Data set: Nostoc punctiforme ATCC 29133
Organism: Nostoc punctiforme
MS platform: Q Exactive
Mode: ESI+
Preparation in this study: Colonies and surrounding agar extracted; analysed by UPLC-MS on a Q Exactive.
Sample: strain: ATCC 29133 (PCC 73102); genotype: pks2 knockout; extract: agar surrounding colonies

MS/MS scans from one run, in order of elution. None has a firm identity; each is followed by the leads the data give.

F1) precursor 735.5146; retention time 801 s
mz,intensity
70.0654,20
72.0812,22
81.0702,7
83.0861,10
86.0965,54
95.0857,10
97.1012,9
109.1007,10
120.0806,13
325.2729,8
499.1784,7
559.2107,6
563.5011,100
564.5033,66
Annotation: Small ions: 120.0806 C8H10N+, 109.1007 C8H13+, 97.1012 C7H13+, 95.0857 C7H11+, 86.0965 C5H12N+, 83.0861 C6H11+, 81.0702 C6H9+, 72.0812 C4H10N+, 70.0654 C4H8N+. Possible markers: 86.0965 (leucine or isoleucine immonium), 70.0654 (proline immonium). No formula scored well. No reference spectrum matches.

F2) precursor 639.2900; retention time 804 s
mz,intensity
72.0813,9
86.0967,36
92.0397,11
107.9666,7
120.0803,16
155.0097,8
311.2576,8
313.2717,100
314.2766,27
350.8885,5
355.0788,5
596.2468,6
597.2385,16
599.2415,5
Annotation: Small ions: 86.0967 C5H12N+, 72.0813 C4H10N+. Possible markers: 86.0967 (leucine or isoleucine immonium). No formula scored well. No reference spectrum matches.

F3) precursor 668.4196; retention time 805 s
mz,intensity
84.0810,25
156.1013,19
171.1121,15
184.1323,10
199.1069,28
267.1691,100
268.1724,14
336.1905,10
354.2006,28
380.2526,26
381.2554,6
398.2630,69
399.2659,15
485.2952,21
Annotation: Small ions: 84.0810 C5H10N+. Possible markers: 84.0810 (lysine or pipecolate immonium). No formula scored well. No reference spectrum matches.

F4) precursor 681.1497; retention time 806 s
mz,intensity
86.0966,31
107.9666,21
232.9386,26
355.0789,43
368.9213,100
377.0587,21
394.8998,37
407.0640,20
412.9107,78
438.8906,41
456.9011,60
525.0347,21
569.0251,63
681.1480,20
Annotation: Small ions: 86.0966 C5H12N+. Possible markers: 86.0966 (leucine or isoleucine immonium). No formula scored well. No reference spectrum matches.

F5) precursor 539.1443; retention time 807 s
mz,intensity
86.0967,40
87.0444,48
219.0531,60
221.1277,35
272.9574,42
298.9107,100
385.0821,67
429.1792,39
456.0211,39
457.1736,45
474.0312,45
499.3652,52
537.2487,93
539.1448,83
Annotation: Small ions: 87.0444 C4H7O2+, 86.0967 C5H12N+. Possible markers: 86.0967 (leucine or isoleucine immonium). No formula scored well. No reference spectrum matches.

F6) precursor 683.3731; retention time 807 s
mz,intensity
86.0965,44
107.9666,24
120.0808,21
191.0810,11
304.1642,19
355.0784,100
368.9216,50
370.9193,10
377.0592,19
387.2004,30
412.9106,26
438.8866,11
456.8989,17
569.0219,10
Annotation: Small ions: 120.0808 C8H10N+, 86.0965 C5H12N+. Possible markers: 120.0808 (phenylalanine immonium), 86.0965 (leucine or isoleucine immonium). No formula scored well. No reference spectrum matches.

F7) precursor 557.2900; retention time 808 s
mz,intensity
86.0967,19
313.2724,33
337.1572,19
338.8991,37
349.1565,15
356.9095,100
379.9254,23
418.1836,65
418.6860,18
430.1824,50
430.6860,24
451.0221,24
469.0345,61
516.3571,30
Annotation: Small ions: 86.0967 C5H12N+. Possible markers: 86.0967 (leucine or isoleucine immonium). No formula scored well. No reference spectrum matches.

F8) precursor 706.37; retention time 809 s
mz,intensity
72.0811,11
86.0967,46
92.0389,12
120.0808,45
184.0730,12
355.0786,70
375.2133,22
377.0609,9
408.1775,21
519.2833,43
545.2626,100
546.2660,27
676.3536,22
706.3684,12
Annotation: Small ions: 120.0808 C8H10N+, 86.0967 C5H12N+, 72.0811 C4H10N+. Possible markers: 120.0808 (phenylalanine immonium). No formula scored well. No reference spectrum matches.
